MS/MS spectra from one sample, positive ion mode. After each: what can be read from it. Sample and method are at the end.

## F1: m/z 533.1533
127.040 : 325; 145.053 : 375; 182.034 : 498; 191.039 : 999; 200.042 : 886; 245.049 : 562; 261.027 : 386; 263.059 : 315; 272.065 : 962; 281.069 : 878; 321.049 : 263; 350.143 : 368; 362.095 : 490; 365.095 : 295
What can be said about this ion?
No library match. No formula scored well. Retention 47 s.

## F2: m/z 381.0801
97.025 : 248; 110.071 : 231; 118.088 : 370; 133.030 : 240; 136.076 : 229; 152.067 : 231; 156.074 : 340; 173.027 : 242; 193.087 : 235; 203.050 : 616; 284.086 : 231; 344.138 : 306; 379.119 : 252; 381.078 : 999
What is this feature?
Tentative composition C12H22KO11+. This ion alone may not settle the call. Some main peaks are unassigned, so the spectrum may be mixed. Retention 47 s.

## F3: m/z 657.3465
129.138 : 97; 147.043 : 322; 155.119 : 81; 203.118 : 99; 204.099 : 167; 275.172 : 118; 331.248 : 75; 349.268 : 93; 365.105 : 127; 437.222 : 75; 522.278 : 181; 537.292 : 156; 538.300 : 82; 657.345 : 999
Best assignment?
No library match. No formula scored well. Small ions: 129.138 C7H17N2+. Retention 105 s.

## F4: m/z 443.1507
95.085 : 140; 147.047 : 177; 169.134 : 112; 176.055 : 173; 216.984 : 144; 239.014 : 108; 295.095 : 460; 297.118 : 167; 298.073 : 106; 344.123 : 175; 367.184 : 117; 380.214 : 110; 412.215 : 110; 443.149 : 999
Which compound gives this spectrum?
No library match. No formula scored well. Small ions: 169.134 C9H17N2O+. Retention 118 s.

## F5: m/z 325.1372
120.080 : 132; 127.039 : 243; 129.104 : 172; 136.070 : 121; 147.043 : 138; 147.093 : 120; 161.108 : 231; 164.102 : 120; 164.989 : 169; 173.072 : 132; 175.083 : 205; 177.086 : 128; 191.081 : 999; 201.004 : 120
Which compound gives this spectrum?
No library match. No formula scored well. Small ions: 120.080 C8H10N+. Retention 174 s.

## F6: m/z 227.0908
91.055 : 156 = C7H7+ loss of C4H8O5; 121.061 : 121; 125.020 : 126; 125.058 : 122 = C7H9O2+ loss of C4H6O3; 140.046 : 341 = C7H8O3+•; 147.041 : 120; 151.036 : 139; 153.055 : 297 = C8H9O3+ loss of C3H6O2; 167.069 : 301 = C9H11O3+ loss of C2H4O2; 171.029 : 124 = C7H7O5+ loss of C4H8; 171.091 : 174; 181.049 : 999 = C9H9O4+ loss of C2H6O; 182.048 : 128; 209.068 : 218
Best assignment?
Ion C11H15O5+, likely [M+H]+ of C11H14O5; structure open. Retention 167 s.

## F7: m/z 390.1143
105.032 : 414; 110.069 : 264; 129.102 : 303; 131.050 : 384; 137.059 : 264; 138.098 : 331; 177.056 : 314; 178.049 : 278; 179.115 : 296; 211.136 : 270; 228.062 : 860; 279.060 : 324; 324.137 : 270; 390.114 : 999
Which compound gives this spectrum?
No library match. No formula scored well. Neutral losses: C6H10O5 to 228.062. Retention 190 s.

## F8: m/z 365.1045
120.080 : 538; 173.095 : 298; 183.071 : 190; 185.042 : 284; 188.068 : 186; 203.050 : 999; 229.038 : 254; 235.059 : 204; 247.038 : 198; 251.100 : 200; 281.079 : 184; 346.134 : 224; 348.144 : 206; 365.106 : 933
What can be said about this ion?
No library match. No formula scored well. Neutral losses: C6H10O5 to 203.050, C6H12O6 to 185.042. Retention 103 s.

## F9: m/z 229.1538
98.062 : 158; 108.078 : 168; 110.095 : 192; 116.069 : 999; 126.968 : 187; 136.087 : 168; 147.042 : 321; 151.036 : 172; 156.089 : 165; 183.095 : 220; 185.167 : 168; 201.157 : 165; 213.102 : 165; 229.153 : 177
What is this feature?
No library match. No formula scored well. Retention 66 s.

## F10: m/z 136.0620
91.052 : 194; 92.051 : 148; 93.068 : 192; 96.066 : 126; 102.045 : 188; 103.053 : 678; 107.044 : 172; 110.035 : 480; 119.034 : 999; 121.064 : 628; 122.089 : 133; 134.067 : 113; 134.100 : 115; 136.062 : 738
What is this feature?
Tentative composition C5H6N5+. Some main peaks are unassigned, so the spectrum may be mixed. Retention 23 s.

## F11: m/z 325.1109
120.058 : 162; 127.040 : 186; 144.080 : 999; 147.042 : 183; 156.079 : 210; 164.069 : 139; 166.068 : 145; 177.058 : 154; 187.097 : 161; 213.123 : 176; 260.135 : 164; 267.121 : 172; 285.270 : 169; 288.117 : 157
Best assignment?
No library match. No formula scored well. Small ions: 144.080 C10H10N+. Retention 70 s.

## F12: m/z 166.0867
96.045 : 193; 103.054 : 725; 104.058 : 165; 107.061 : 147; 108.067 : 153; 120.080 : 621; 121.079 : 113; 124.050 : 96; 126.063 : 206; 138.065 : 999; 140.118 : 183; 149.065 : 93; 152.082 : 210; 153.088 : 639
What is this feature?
Ion C9H12NO2+, likely [M+H]+ of C9H11NO2; structure open. Some main peaks are unassigned, so the spectrum may be mixed. Retention 93 s.

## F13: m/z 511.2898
112.112 : 364 = C7H14N+; 129.100 : 247; 129.136 : 431; 136.076 : 318 = C8H10NO+; 147.041 : 333 = C7H5N3O+•; 151.035 : 249 = C3H7N2O5+; 155.118 : 261 = C8H15N2O+; 163.038 : 999 = C9H7O3+; 204.102 : 568 = C12H14NO2+; 275.177 : 304; 376.221 : 255 = C20H30N3O4+ loss of C8H9NO; 391.233 : 614 = C20H31N4O4+ loss of C8H8O; 509.276 : 375; 511.288 : 960 = precursor
What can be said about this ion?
Tentative composition C28H39N4O5+. This spectrum alone may not be enough to confirm it. Retention 154 s.

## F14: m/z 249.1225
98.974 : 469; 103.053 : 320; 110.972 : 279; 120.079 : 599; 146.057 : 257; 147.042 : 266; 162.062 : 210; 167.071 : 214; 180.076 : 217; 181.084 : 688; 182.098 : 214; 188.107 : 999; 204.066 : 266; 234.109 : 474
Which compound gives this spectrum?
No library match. Formula candidates: C13H17N2O3+ 0.44. Neutral losses: C5H7NO3 to 120.079. Retention 90 s.

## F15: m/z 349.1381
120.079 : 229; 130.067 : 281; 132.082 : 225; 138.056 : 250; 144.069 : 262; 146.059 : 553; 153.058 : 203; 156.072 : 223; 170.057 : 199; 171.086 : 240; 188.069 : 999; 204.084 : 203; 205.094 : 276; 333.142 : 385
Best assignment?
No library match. No formula scored well. Neutral losses: C8H13NO5 to 146.059. Small ions: 171.086 C6H11N4O2+. Retention 60 s.

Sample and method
Species named by the depositors: Mus musculus
Mass spectrometer: maXis
Preparation in this study: Aqueous and organic extraction fractions; LC-MS on a Bruker maXis QTOF.
Extract: aqueous
Material: chow diet
Project: Mouse dataset
Accession: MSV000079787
